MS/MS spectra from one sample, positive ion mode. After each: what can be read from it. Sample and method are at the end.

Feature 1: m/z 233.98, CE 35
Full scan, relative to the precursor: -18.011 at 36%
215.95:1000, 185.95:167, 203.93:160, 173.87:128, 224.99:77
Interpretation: Reads as inorganic or metal-containing ion. It comes off at 6346 s.

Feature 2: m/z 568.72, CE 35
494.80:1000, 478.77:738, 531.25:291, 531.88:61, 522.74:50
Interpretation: Reads as inorganic or metal-containing ion. It comes off at 6414 s.

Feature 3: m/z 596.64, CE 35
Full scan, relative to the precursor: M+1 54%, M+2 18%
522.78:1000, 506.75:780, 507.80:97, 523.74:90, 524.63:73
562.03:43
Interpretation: Reads as inorganic or metal-containing ion. It comes off at 6388 s.

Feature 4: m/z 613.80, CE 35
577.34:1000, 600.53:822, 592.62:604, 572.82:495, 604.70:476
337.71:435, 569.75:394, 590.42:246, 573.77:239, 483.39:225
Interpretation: Reads as inorganic or metal-containing ion. It comes off at 6342 s.

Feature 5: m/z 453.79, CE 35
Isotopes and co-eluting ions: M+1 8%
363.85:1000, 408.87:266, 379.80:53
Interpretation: Reads as inorganic or metal-containing ion. It comes off at 6413 s.

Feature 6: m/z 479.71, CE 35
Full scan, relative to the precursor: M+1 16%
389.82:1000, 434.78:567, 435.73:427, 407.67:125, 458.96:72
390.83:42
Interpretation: Reads as inorganic or metal-containing ion. It comes off at 6326 s.

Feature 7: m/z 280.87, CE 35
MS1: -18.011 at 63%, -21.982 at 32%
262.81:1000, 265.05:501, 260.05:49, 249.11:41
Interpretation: Reads as inorganic or metal-containing ion. This scan alone may not settle the call. It comes off at 6334 s.

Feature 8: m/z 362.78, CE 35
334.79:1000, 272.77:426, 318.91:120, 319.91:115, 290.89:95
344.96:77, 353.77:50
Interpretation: Reads as inorganic or metal-containing ion. It comes off at 6339 s.

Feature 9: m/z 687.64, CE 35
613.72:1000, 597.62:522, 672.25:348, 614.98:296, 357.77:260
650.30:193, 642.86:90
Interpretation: Reads as inorganic or metal-containing ion. It comes off at 6422 s.

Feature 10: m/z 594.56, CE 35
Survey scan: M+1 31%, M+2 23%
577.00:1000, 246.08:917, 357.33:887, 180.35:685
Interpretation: Reads as inorganic or metal-containing ion. This scan alone may not settle the call. It comes off at 6302 s.

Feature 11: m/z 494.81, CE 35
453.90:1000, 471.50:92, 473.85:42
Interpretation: Reads as inorganic or metal-containing ion. It comes off at 6316 s.

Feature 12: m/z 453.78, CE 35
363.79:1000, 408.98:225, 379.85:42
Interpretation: Reads as inorganic or metal-containing ion. It comes off at 6354 s.

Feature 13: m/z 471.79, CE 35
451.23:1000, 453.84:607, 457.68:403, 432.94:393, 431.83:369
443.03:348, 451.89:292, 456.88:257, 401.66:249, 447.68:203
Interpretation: Reads as inorganic or metal-containing ion. It comes off at 6323 s.

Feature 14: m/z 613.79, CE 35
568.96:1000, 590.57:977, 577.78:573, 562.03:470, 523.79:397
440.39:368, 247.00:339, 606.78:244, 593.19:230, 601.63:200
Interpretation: Reads as inorganic or metal-containing ion. It comes off at 6345 s.

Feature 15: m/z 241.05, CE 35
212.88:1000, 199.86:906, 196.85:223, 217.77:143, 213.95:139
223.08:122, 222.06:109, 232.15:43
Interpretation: Reads as inorganic or metal-containing ion. It comes off at 6307 s.

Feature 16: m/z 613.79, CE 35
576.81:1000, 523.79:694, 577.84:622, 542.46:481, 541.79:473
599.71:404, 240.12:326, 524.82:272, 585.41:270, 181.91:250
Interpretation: Reads as inorganic or metal-containing ion. It comes off at 6394 s.

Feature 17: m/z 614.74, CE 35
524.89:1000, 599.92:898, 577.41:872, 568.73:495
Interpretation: Reads as inorganic or metal-containing ion. It comes off at 6403 s.

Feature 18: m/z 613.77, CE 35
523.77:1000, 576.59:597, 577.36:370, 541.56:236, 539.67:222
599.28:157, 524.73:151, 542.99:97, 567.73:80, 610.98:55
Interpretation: Reads as inorganic or metal-containing ion. It comes off at 6413 s.

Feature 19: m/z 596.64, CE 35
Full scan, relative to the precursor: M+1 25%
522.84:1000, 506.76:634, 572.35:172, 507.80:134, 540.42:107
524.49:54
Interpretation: Reads as inorganic or metal-containing ion. It comes off at 6421 s.

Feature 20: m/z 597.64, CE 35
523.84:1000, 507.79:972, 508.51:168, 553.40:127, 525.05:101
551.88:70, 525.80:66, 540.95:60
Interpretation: Reads as inorganic or metal-containing ion. It comes off at 6368 s.

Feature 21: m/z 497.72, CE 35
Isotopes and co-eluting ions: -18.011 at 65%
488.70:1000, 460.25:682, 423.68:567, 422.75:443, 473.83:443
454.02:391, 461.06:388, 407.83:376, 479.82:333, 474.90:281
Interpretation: Reads as inorganic or metal-containing ion. It comes off at 6414 s.

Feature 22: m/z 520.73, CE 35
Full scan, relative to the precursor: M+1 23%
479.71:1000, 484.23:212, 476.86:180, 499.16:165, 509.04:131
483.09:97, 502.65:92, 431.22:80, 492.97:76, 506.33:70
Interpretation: Reads as inorganic or metal-containing ion. It comes off at 6319 s.

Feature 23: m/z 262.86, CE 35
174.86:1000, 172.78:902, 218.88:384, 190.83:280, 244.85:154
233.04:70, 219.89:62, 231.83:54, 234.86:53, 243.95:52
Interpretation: Reads as inorganic or metal-containing ion. It comes off at 6338 s.

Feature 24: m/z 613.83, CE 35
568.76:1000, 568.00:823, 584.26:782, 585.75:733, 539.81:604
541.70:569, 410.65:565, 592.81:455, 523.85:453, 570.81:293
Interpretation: Reads as inorganic or metal-containing ion. It comes off at 6354 s.

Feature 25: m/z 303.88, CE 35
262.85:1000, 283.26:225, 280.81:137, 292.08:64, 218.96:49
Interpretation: Reads as inorganic or metal-containing ion. It comes off at 6309 s.

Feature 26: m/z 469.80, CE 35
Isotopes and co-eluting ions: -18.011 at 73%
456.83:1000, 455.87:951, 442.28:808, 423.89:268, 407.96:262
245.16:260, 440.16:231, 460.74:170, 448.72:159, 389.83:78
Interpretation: Reads as inorganic or metal-containing ion. It comes off at 6403 s.

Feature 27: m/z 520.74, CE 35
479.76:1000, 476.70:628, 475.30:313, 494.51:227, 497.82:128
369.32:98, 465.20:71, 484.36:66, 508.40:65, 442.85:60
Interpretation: Reads as inorganic or metal-containing ion. It comes off at 6313 s.

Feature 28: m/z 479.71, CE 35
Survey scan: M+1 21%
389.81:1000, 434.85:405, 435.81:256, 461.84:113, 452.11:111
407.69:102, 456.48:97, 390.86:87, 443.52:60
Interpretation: Reads as inorganic or metal-containing ion. It comes off at 6361 s.

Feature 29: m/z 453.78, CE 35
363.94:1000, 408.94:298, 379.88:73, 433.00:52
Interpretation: Reads as inorganic or metal-containing ion. It comes off at 6319 s.

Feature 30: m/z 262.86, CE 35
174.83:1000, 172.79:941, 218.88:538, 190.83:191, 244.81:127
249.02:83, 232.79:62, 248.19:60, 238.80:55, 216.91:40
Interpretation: Reads as inorganic or metal-containing ion. It comes off at 6368 s.

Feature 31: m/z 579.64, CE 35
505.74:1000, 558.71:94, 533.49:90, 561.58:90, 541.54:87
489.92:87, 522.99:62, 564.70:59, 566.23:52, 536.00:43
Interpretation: Reads as inorganic or metal-containing ion. It comes off at 6368 s.

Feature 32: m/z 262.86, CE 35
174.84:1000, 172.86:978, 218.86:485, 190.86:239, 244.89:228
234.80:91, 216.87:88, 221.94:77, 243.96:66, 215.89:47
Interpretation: Reads as inorganic or metal-containing ion. It comes off at 6327 s.

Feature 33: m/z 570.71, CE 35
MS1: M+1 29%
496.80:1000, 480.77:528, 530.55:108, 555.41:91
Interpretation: Reads as inorganic or metal-containing ion. It comes off at 6391 s.

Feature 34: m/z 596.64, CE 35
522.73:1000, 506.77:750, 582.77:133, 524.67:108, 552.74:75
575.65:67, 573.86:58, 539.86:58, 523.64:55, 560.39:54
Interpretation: Reads as inorganic or metal-containing ion. It comes off at 6320 s.

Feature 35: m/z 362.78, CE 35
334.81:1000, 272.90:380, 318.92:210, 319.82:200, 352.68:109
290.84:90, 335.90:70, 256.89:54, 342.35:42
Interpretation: Reads as inorganic or metal-containing ion. It comes off at 6372 s.

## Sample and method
Listed for the study as a whole: food metagenome, blank sample
Acquired on: LTQ-FT (Thermo Fisher Scientific)
This injection: organism: food metagenome; food: Liquid milk
Data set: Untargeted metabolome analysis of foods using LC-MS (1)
